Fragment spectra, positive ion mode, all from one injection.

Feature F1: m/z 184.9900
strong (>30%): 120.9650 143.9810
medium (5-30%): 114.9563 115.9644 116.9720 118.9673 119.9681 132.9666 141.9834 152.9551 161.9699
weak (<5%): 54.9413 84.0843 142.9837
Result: Reads as inorganic or metal-containing ion. RT 3.2 min.

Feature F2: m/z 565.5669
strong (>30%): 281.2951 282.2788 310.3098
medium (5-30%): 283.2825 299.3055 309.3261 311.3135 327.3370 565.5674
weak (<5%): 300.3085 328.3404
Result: Tentatively N-[2-(hexadecanoylamino)ethyl]octadecanamide, CCCCCCCCCCCCCCCCCC(=O)NCCNC(=O)CCCCCCCCCCCCCCC or a related isomer (C36H72N2O2, [M+H]+). RT 3.2 min.
Fragment ions: m/z 281.2951 C18H37N2+; m/z 282.2788 C18H36NO+; m/z 299.3055 C18H39N2O+; m/z 309.3261 C20H41N2+; m/z 310.3098 C20H40NO+; m/z 327.3370 C20H43N2O+; m/z 565.5674 C36H73N2O2+ (precursor)
Structure candidates for C36H72N2O2 [M+H]+, most likely first: N-[2-(hexadecanoylamino)ethyl]octadecanamide, CCCCCCCCCCCCCCCCCC(=O)NCCNC(=O)CCCCCCCCCCCCCCC: 0.43; other: 0.57

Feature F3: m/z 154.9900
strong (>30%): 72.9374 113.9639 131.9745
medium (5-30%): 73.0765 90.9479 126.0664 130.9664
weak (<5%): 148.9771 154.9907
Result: Reads as inorganic or metal-containing ion. RT 3.7 min.

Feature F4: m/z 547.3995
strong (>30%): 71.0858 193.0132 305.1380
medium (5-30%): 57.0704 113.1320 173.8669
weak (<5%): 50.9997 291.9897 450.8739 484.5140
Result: Ion C33H55O6+, likely [M+H]+ of C33H54O6; structure open. RT 3.6 min.
Fragment ions: m/z 57.0704 C4H9+; m/z 71.0858 C5H11+; m/z 113.1320 C8H17+; m/z 193.0132 C9H5O5+; m/z 305.1380 C17H21O5+
Structure candidates for C33H54O6 [M+H]+, most likely first: Tris(2-ethylhexyl)trimellitate, CCCCC(CC)COC(=O)c1ccc(C(=O)OCC(CC)CCCC)c(C(=O)OCC(CC)CCCC)c1: 0.30; tris(6-methylheptyl) benzene-1,2,4-tricarboxylate, CC(C)CCCCCOC(=O)c1ccc(C(=O)OCCCCCC(C)C)c(C(=O)OCCCCCC(C)C)c1: 0.12; trioctyl benzene-1,2,4-tricarboxylate, CCCCCCCCOC(=O)c1ccc(C(=O)OCCCCCCCC)c(C(=O)OCCCCCCCC)c1: 0.11; tris(2-ethylhexyl) benzene-1,2,3-tricarboxylate, CCCCC(CC)COC(=O)c1cccc(C(=O)OCC(CC)CCCC)c1C(=O)OCC(CC)CCCC: 0.04; tris(6-methylheptyl) benzene-1,2,3-tricarboxylate, CC(C)CCCCCOC(=O)c1cccc(C(=O)OCCCCCC(C)C)c1C(=O)OCCCCCC(C)C: 0.04; other: 0.39

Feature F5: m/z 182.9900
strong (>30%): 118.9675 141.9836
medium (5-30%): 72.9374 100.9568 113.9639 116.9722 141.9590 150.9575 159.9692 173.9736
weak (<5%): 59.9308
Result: Reads as inorganic or metal-containing ion. RT 3.7 min.

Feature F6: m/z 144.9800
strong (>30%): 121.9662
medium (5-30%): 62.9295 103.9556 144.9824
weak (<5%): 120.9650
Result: Reads as inorganic or metal-containing ion. RT 3.3 min.

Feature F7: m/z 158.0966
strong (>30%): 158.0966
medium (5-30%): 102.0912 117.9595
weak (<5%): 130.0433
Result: Reads as inorganic or metal-containing ion. A better scan would help confirm this. RT 3.7 min.

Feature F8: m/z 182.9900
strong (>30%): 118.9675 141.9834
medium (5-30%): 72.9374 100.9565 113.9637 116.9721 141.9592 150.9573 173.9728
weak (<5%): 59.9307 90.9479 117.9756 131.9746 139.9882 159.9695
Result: Reads as inorganic or metal-containing ion. RT 3.2 min.

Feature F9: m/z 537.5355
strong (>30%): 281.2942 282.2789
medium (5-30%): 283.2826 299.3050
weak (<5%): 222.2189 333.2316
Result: Tentatively N-[2-(hexadecanoylamino)ethyl]hexadecanamide, CCCCCCCCCCCCCCCC(=O)NCCNC(=O)CCCCCCCCCCCCCCC or a related isomer (C34H68N2O2, [M+H]+). RT 3.6 min.
Fragment ions: m/z 281.2942 C18H37N2+; m/z 282.2789 C18H36NO+; m/z 299.3050 C18H39N2O+
Structure candidates for C34H68N2O2 [M+H]+, most likely first: N-[2-(hexadecanoylamino)ethyl]hexadecanamide, CCCCCCCCCCCCCCCC(=O)NCCNC(=O)CCCCCCCCCCCCCCC: 0.40; other: 0.60

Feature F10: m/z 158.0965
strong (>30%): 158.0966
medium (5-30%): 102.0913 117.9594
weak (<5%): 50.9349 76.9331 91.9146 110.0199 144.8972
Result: Reads as inorganic or metal-containing ion. A better scan would help confirm this. RT 3.2 min.

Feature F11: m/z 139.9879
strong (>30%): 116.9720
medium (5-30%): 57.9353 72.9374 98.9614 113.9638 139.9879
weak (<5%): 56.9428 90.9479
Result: Reads as inorganic or metal-containing ion. RT 3.5 min.

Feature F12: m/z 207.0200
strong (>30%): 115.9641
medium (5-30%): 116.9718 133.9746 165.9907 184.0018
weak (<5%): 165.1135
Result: Reads as inorganic or metal-containing ion. A better scan would help confirm this. RT 3.6 min.

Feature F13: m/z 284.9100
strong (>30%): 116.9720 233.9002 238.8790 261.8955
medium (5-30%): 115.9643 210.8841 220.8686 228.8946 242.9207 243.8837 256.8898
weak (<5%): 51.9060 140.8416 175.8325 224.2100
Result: Reads as inorganic or metal-containing ion. RT 3.2 min.

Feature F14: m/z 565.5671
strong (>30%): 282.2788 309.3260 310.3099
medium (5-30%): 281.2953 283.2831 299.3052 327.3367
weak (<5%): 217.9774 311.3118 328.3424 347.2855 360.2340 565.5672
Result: Tentatively N-[2-(hexadecanoylamino)ethyl]octadecanamide, CCCCCCCCCCCCCCCCCC(=O)NCCNC(=O)CCCCCCCCCCCCCCC or a related isomer (C36H72N2O2, [M+H]+). Class: Fatty Acyls. RT 3.7 min.
Fragment ions: m/z 281.2953 C18H37N2+; m/z 282.2788 C18H36NO+; m/z 299.3052 C18H39N2O+; m/z 309.3260 C20H41N2+; m/z 310.3099 C20H40NO+; m/z 327.3367 C20H43N2O+; m/z 565.5672 C36H73N2O2+ (precursor)
Structure candidates for C36H72N2O2 [M+H]+, most likely first: N-[2-(hexadecanoylamino)ethyl]octadecanamide, CCCCCCCCCCCCCCCCCC(=O)NCCNC(=O)CCCCCCCCCCCCCCC: 0.43; other: 0.57

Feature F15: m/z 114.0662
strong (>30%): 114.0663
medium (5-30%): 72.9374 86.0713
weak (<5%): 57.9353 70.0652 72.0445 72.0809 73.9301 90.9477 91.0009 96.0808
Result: The ion is C4H8N3O+. RT 3.3 min.

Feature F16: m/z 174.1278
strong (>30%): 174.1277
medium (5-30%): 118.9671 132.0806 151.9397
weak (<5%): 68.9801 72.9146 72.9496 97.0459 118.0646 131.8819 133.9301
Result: The ion is C12H16N+. RT 3.2 min.

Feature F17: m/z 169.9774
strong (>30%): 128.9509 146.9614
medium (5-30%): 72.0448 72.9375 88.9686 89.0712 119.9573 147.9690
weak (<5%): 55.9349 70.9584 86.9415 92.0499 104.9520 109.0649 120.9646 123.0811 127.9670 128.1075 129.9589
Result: Reads as inorganic or metal-containing ion. RT 3.4 min.

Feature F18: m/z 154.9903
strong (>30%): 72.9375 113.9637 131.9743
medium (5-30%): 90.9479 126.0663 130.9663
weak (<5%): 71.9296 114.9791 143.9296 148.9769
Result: Reads as inorganic or metal-containing ion. RT 3.2 min.

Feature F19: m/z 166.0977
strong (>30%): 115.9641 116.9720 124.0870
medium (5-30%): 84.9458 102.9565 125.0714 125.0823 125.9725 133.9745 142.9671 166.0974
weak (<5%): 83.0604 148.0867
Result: Best ion formula, uncertain: C8H12N3O+. This spectrum alone may not be enough to confirm it. Much of the strong signal is not assigned to this ion. RT 3.6 min.

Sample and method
MS platform: Q Exactive
Run type: blank
Project: ABX 3D Mouse Plates 22-28
